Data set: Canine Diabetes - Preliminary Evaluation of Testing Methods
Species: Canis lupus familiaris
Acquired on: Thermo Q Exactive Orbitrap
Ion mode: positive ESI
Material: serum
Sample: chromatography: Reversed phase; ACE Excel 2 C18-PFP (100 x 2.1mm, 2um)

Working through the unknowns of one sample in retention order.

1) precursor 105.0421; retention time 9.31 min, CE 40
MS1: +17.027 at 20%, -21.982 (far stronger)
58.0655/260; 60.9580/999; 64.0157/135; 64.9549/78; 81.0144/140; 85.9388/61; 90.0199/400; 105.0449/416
Ion formula C4H6N2Na+; adduct and structure open. Another ion of the same compound would help confirm this. Much of the strong signal is not assigned to this ion.

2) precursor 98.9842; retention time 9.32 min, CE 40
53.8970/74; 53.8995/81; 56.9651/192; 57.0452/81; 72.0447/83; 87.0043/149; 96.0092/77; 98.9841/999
Ion formula probably H4O4P+. Possibly formed in the source. The spectrum may be mixed.

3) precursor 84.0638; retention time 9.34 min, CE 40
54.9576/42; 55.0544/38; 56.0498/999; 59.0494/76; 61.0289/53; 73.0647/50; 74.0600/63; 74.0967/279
Likely formula C4H6N2 ([M+H]+, ion C4H7N2+). The selected precursor is its M+1 isotope peak. The spectrum may be mixed.
